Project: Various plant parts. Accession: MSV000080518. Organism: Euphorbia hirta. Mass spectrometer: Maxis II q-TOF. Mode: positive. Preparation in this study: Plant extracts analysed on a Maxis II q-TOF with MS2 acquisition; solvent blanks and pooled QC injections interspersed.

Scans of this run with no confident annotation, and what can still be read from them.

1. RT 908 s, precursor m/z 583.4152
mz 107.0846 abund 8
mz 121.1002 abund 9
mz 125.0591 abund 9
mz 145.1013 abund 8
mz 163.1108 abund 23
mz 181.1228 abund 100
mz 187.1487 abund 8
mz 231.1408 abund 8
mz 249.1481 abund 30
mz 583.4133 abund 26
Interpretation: Low-mass fragments fit 145.1013 C11H13+, 125.0591 C7H9O2+. Formula: undetermined. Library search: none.

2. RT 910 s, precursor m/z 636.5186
mz 133.1004 abund 37
mz 147.1170 abund 32 "C11H15+"
mz 159.1158 abund 38 "C12H15+"
mz 161.1319 abund 86
mz 171.1154 abund 20 "C13H15+"
mz 227.1789 abund 67 "C17H23+"
mz 245.1889 abund 47 "C17H25O+"
mz 291.1949 abund 100 "C18H27O3+"
mz 293.2839 abund 44 "C20H37O+"
mz 311.2940 abund 94 "C20H39O2+"
Interpretation: C38H70NO6+; most likely C38H66O6 as [M+NH4]+. No structure assigned. (p = 0.77)

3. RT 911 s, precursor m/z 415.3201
mz 125.0948 abund 13 "C8H13O+"
mz 135.1165 abund 8
mz 161.1315 abund 10
mz 195.1369 abund 31 "C12H19O2+"
mz 201.1630 abund 12 "C15H21+"
mz 219.1737 abund 11 "C15H23O+"
mz 379.3001 abund 13 "C27H39O+"
mz 397.3069 abund 47
mz 398.3109 abund 10
mz 415.3206 abund 100 "C27H43O3+ (precursor)"
Interpretation: The ion is C27H43O3+. (p = 0.99)

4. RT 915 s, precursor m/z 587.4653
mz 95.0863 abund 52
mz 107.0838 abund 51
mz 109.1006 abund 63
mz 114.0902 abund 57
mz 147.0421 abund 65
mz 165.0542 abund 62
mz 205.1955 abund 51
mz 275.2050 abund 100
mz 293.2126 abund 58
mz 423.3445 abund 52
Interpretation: Low-mass fragments fit 109.1006 C8H13+. Formula: undetermined. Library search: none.

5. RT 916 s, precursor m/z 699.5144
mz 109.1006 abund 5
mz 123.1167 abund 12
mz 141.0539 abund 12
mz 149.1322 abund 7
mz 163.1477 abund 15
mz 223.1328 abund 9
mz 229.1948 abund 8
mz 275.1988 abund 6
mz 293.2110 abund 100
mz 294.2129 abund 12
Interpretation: Low-mass fragments fit 163.1477 C12H19+, 109.1006 C8H13+. Tentative formulas, best first: C38H71N2O9+ (score 0.41, explains 91%). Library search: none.

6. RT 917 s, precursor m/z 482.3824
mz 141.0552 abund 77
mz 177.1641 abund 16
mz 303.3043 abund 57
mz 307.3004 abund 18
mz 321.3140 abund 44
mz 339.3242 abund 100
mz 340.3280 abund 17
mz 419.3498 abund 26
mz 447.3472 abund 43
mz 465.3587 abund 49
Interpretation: Formula: undetermined. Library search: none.

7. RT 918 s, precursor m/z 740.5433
mz 95.0462 abund 9 "C4H8NaO+"
mz 147.1137 abund 10
mz 159.1234 abund 10 "C6H15N4O+"
mz 173.1316 abund 10 "C13H17+"
mz 189.0891 abund 9
mz 215.1714 abund 10
mz 663.4871 abund 100 "C43H64N2NaO2+"
mz 664.4916 abund 24
mz 706.5396 abund 9
mz 740.5351 abund 11 "C44H71N5NaO3+ (precursor)"
Interpretation: Tentative composition C44H71N5NaO3+. (p = 0.58)

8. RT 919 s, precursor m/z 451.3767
mz 137.0586 abund 20 "C8H9O2+"
mz 155.0698 abund 11 "C8H11O3+"
mz 167.0678 abund 9
mz 219.1401 abund 12
mz 369.3489 abund 8
mz 387.3604 abund 9 "C27H47O+"
mz 415.3590 abund 41
mz 433.3662 abund 100 "C28H49O3+"
mz 434.3653 abund 17
mz 435.3498 abund 25
Interpretation: Tentative composition C28H51O4+. (p = 0.58)

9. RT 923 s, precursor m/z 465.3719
mz 109.1006 abund 48 "C8H13+"
mz 147.1166 abund 23 "C11H15+"
mz 159.1166 abund 24 "C12H15+"
mz 161.1325 abund 18
mz 187.1472 abund 19 "C14H19+"
mz 195.1380 abund 19 "C12H19O2+"
mz 201.1642 abund 18 "C15H21+"
mz 215.1783 abund 24 "C16H23+"
mz 271.2417 abund 100 "C20H31+"
mz 465.3710 abund 48 "C32H49O2+ (precursor)"
Interpretation: Tentative composition C32H49O2+. (p = 0.62)

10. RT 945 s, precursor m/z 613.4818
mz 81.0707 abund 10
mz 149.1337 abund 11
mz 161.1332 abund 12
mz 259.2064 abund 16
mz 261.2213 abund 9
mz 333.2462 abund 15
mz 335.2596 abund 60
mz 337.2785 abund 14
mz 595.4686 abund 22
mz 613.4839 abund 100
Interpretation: The ion is C39H65O5+. A better scan would help confirm this.

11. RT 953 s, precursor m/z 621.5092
mz 123.1164 abund 18
mz 135.1178 abund 14
mz 141.0568 abund 18
mz 163.1485 abund 21 "C12H19+"
mz 199.1683 abund 14 "C12H23O2+"
mz 223.1337 abund 14
mz 275.2720 abund 24 "C20H35+"
mz 293.2102 abund 96 "C18H29O3+"
mz 293.2825 abund 57 "C20H37O+"
mz 311.2947 abund 100 "C20H39O2+"
Interpretation: Tentative composition C38H69O6+. (p = 0.89)

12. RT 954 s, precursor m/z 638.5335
mz 123.1154 abund 13
mz 141.0547 abund 17 "C7H9O3+"
mz 163.1483 abund 14 "C12H19+"
mz 223.1326 abund 8 "C13H19O3+"
mz 229.1953 abund 10 "C17H25+"
mz 275.2724 abund 8 "C20H35+"
mz 293.2119 abund 100 "C21H27N+•"
mz 293.2838 abund 28 "C20H37O+"
mz 311.2944 abund 83 "C20H39O2+"
mz 312.2972 abund 10
Interpretation: Tentative composition C38H72NO6+. (p = 0.59)

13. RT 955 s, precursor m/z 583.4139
mz 119.0847 abund 61 "C9H11+"
mz 121.1006 abund 72
mz 133.1015 abund 66
mz 157.1026 abund 59
mz 163.1115 abund 95 "C11H15O+"
mz 173.1320 abund 67 "C13H17+"
mz 175.1492 abund 61
mz 199.1461 abund 56
mz 239.1425 abund 94 "C17H19O+"
mz 361.2534 abund 100
Interpretation: Tentative composition C40H55O3+. (p = 0.80).
Ranked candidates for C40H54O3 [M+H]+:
- Adonixanthin, CC(C=CC=C(C)C=CC1=C(C)CC(O)CC1(C)C)=CC=CC=C(C)C=CC=C(C)C=CC1=C(C)C(=O)C(O)CC1(C)C, p=0.14
- fritschiellaxanthin, CC(C=CC=C(C)C=CC1=C(C)C(=O)C(O)CC1(C)C)=CC=CC=C(C)C=CC=C(C)C=CC1C(C)=CC(O)CC1(C)C, p=0.04
- Capsanthone, CC(C=CC=C(C)C=CC(=O)C1(C)CC(=O)CC1(C)C)=CC=CC=C(C)C=CC=C(C)C=CC1=C(C)CC(O)CC1(C)C, p=0.03
- not listed, p=0.79

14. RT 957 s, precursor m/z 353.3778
mz 71.0853 abund 10 "C5H11+"
mz 71.0953 abund 7
mz 83.0860 abund 60 "C6H11+"
mz 85.1006 abund 23 "C6H13+"
mz 97.1009 abund 100 "C7H13+"
mz 111.1156 abund 89 "C8H15+"
mz 125.1320 abund 26 "C9H17+"
mz 139.1492 abund 12
mz 153.1625 abund 7 "C11H21+"
mz 353.3747 abund 11 "C24H49O+ (precursor)"
Interpretation: C24H49O+; most likely C24H48O as [M+H]+. No structure assigned. (p = 0.82)

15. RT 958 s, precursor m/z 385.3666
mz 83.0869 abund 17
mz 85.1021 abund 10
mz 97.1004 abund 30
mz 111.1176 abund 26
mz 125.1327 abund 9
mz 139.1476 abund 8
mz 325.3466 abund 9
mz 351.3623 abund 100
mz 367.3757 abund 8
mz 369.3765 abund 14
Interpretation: Tentative composition C24H49O3+.

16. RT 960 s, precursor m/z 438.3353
mz 81.0691 abund 18 "C6H9+"
mz 109.1008 abund 17 "C8H13+"
mz 133.1018 abund 18
mz 135.1171 abund 33
mz 165.0908 abund 100 "C10H13O2+"
mz 175.1482 abund 34 "C13H19+"
mz 193.1590 abund 22 "C13H21O+"
mz 203.1793 abund 31 "C15H23+"
mz 205.1209 abund 47 "C13H17O2+"
mz 421.3127 abund 32
Interpretation: Tentative composition C29H44NO2+. (p = 0.51).
Ranked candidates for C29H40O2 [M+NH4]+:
- CC(C)=CCCC(C)=CC=CC(C)=CC=CC1(C)CCc2c(C)c(O)c(C)c(C)c2O1, p=0.14
- not listed, p=0.86

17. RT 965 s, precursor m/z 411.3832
mz 83.0864 abund 19
mz 95.0852 abund 27 "C7H11+"
mz 97.1012 abund 52 "C7H13+"
mz 109.1011 abund 26 "C8H13+"
mz 111.1172 abund 40 "C8H15+"
mz 125.1316 abund 19 "C9H17+"
mz 137.1311 abund 24
mz 333.3533 abund 18
mz 351.3598 abund 24 "C24H47O+"
mz 377.3783 abund 100
Interpretation: The ion is C26H51O3+. (p = 0.97)

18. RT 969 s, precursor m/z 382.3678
mz 83.0856 abund 34 "C6H11+"
mz 97.1014 abund 63 "C7H13+"
mz 111.1159 abund 43 "C8H15+"
mz 151.1119 abund 33 "C10H15O+"
mz 161.1320 abund 34
mz 175.1490 abund 35
mz 179.1446 abund 35
mz 207.1756 abund 35
mz 329.3191 abund 72 "C24H41+"
mz 347.3299 abund 100 "C24H43O+"
Interpretation: C24H48NO2+; most likely C24H44O2 as [M+NH4]+. No structure assigned. (p = 0.85)

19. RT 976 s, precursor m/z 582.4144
mz 139.0768 abund 7
mz 167.0700 abund 100 "C9H11O3+"
mz 168.0745 abund 6
mz 177.0536 abund 5 "C10H9O3+"
mz 205.1929 abund 6
mz 207.1020 abund 8 "C12H15O3+"
mz 425.3041 abund 5 "C28H41O3+"
mz 426.3118 abund 44 "C28H42O3+•"
mz 427.3176 abund 44
mz 428.3267 abund 7
Interpretation: Tentative composition C36H56NO5+. (p = 0.65)

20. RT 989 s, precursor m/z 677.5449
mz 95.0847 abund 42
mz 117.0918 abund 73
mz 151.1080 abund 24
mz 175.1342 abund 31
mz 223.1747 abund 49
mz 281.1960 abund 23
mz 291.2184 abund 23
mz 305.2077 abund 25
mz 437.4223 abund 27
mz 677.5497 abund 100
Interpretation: Low-mass fragments fit 95.0847 C7H11+. Formula: undetermined. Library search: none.

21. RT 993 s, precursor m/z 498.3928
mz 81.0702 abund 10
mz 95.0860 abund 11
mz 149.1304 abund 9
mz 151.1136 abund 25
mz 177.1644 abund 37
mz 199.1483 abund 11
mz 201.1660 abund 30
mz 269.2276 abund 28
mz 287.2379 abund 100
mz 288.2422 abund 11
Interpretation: Tentative composition C32H52NO3+.

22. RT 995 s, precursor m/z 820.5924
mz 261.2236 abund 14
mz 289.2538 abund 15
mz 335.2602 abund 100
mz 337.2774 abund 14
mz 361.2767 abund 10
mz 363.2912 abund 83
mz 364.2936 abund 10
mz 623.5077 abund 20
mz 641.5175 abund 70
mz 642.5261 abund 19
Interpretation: Formula: undetermined. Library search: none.

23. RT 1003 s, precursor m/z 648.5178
mz 259.2065 abund 13
mz 277.2166 abund 17 "C18H29O2+"
mz 333.2451 abund 17 "C24H31N+•"
mz 335.2602 abund 29 "C24H33N+•"
mz 337.2757 abund 100 "C24H35N+•"
mz 338.2780 abund 10
mz 351.2540 abund 44 "C24H33NO+•"
mz 353.2673 abund 11 "C21H37O4+"
mz 613.4858 abund 47
mz 614.4946 abund 9
Interpretation: Tentative composition C39H70NO6+. A better scan would help confirm this. (p = 0.89)

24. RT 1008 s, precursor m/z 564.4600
mz 119.0851 abund 29 "C9H11+"
mz 133.1014 abund 54
mz 147.1174 abund 43 "C11H15+"
mz 159.1174 abund 57 "C12H15+"
mz 161.1317 abund 82
mz 171.1175 abund 20
mz 185.1341 abund 26
mz 227.1814 abund 63
mz 245.1900 abund 26 "C17H25O+"
mz 291.1959 abund 100 "C18H27O3+"
Interpretation: C34H62NO5+; most likely C34H58O5 as [M+NH4]+. No structure assigned. A better scan would help confirm this. (p = 0.84).
Ranked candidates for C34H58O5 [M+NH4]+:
- COc1cc(C=CC(=O)OCCCCCCCCCCCCCCCCCCCCCCCCO)ccc1O, p=0.30
- CCCCCCC(O)CCCCCCCCCCCCCCCCCOC(=O)C=Cc1ccc(O)c(OC)c1 (in silico), p=0.03
- not listed, p=0.67

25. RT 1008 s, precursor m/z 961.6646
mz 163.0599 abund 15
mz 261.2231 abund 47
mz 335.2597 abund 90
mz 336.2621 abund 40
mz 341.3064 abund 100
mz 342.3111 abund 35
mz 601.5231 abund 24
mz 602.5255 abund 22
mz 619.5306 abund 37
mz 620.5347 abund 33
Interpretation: Low-mass fragments fit 163.0599 C6H11O5+. Formula: undetermined. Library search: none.

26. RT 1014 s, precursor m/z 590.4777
mz 133.1025 abund 39
mz 147.1178 abund 40
mz 159.1192 abund 28
mz 161.1324 abund 96
mz 177.0546 abund 38 "C10H9O3+"
mz 185.1350 abund 38
mz 201.1648 abund 29
mz 227.1789 abund 74 "C17H23+"
mz 245.1940 abund 36
mz 291.1950 abund 100 "C18H27O3+"
Interpretation: Tentative composition C36H64NO5+. (p = 0.84)

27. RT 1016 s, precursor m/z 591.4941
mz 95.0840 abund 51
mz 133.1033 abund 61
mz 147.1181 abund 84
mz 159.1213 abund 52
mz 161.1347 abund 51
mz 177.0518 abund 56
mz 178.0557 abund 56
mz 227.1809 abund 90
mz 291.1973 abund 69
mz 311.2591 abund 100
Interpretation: Formula: undetermined. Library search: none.

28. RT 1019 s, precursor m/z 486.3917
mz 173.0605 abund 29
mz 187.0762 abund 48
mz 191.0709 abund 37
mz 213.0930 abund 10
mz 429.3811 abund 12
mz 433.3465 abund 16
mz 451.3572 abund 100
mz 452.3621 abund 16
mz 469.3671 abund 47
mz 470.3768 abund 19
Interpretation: The ion is C29H53NNaO3+. This ion alone may not settle the call.

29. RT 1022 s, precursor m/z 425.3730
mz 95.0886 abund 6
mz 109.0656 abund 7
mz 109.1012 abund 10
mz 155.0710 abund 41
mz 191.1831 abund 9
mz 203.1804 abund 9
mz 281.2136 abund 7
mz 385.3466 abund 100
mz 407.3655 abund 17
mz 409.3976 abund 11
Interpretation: Low-mass fragments fit 109.1012 C8H13+. Formula: undetermined. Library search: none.

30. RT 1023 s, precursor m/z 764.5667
mz 115.0380 abund 8 "C5H7O3+"
mz 161.1319 abund 8
mz 261.2222 abund 20
mz 335.2583 abund 90 "C21H35O3+"
mz 336.2665 abund 14 "C24H34N+"
mz 337.2744 abund 100 "C24H35N+•"
mz 338.2766 abund 13
mz 597.4897 abund 18 "C42H63NO+•"
mz 615.4973 abund 58 "C39H67O5+"
mz 764.5727 abund 19 "C44H78NO9+ (precursor)"
Interpretation: Tentative composition C44H78NO9+. (p = 0.82)
